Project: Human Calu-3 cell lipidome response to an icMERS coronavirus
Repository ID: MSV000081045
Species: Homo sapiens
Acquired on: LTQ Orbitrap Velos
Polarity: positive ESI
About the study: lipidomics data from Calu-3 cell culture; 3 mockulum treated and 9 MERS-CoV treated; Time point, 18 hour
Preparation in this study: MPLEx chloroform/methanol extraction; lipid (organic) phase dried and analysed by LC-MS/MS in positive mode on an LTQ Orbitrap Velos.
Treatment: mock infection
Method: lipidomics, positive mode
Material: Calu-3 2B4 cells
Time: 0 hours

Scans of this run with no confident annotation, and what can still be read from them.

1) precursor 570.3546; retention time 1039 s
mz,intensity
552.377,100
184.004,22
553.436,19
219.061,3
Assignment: The ion is C30H53NO7P+. This scan alone may not settle the call. Some main peaks are unassigned, so the spectrum may be mixed.

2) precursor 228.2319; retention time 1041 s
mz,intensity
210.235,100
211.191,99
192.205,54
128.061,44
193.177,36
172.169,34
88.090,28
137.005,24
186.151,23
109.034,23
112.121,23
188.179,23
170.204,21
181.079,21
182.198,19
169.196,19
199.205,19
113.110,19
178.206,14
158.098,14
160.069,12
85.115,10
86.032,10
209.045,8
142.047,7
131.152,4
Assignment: Ion formula probably C14H30NO+. Some main peaks are unassigned, so the spectrum may be mixed.

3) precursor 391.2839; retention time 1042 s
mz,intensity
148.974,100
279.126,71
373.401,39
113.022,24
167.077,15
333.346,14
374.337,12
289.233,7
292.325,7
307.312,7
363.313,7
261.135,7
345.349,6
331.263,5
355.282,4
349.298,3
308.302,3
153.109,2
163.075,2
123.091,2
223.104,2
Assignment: Ion formula probably C24H39O4+. Some main peaks are unassigned, so the spectrum may be mixed.

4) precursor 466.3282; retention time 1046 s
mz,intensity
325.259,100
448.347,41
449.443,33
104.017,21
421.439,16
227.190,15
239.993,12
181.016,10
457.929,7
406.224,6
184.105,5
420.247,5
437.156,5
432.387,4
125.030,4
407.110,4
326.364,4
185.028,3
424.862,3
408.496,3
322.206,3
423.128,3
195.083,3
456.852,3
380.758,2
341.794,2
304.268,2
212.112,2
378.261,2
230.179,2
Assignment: The ion is C23H49NO6P+. This scan alone may not settle the call.

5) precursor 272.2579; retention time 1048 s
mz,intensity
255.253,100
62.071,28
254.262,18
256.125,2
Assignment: The ion is C16H34NO2+.

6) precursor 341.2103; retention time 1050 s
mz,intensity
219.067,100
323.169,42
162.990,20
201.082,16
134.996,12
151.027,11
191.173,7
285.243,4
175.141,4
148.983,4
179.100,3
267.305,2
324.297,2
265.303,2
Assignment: The ion is C22H29O3+. This scan alone may not settle the call. Some main peaks are unassigned, so the spectrum may be mixed.

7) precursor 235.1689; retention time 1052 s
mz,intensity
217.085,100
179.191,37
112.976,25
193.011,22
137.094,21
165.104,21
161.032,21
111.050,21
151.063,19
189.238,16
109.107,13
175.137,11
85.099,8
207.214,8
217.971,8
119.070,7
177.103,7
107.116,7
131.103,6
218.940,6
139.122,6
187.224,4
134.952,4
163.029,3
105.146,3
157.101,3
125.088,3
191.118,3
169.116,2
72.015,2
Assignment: Ion formula probably C15H23O2+. This scan alone may not settle the call. Some main peaks are unassigned, so the spectrum may be mixed.

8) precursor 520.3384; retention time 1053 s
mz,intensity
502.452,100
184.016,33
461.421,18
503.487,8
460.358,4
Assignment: The ion is C26H51NO7P+. This scan alone may not settle the call. Some main peaks are unassigned, so the spectrum may be mixed.

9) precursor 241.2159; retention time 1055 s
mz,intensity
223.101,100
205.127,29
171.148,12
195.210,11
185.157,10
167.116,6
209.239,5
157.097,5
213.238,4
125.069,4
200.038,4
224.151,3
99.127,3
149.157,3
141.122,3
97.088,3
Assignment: Ion formula probably C15H29O2+. Some main peaks are unassigned, so the spectrum may be mixed.

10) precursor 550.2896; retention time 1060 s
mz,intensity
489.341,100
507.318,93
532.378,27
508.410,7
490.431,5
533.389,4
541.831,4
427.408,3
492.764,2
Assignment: The ion is C27H46NNaO7P+. This scan alone may not settle the call. Some main peaks are unassigned, so the spectrum may be mixed.

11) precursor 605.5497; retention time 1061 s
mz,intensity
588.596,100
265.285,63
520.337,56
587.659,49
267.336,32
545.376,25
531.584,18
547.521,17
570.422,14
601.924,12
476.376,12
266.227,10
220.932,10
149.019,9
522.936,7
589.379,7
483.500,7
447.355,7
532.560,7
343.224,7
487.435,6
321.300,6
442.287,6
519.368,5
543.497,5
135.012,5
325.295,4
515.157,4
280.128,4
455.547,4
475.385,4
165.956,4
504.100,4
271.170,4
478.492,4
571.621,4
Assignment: The ion is C39H73O4+. This scan alone may not settle the call. Some main peaks are unassigned, so the spectrum may be mixed.

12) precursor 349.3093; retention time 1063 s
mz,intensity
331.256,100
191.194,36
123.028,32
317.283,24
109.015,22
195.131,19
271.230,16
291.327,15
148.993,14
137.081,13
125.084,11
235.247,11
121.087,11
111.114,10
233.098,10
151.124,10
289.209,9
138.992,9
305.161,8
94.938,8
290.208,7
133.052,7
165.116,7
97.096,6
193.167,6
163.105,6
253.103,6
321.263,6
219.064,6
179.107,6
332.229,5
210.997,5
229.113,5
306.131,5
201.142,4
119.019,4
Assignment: The ion is C23H41O2+. This scan alone may not settle the call. Some main peaks are unassigned, so the spectrum may be mixed.

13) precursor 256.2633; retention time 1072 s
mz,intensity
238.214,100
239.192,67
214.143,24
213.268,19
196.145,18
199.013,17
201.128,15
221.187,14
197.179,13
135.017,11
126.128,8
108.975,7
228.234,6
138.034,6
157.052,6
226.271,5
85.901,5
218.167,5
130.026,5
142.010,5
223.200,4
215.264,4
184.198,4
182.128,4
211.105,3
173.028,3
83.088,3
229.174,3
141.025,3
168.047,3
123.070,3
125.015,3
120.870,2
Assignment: Ion formula probably C16H34NO+. This scan alone may not settle the call. Some main peaks are unassigned, so the spectrum may be mixed.

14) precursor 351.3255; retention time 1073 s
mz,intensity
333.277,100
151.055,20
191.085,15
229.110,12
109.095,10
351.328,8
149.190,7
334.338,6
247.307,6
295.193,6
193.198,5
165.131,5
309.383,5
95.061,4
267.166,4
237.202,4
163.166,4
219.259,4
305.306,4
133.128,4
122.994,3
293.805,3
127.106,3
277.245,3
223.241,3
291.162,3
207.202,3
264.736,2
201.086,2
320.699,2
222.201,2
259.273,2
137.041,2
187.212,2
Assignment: Ion formula probably C23H43O2+. This scan alone may not settle the call. Some main peaks are unassigned, so the spectrum may be mixed.

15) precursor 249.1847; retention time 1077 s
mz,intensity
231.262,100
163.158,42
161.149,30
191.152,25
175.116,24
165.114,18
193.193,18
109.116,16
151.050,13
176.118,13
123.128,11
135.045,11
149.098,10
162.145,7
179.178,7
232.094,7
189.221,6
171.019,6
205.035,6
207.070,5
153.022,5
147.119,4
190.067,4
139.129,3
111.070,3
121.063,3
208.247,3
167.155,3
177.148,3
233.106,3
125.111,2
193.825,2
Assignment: The ion is C16H25O2+. This scan alone may not settle the call. Some main peaks are unassigned, so the spectrum may be mixed.

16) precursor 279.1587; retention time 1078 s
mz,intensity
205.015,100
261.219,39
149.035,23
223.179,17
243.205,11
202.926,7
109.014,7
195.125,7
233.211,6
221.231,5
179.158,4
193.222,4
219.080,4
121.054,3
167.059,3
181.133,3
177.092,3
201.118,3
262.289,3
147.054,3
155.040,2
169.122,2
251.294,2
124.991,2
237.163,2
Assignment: The ion is C16H23O4+. This scan alone may not settle the call. Some main peaks are unassigned, so the spectrum may be mixed.
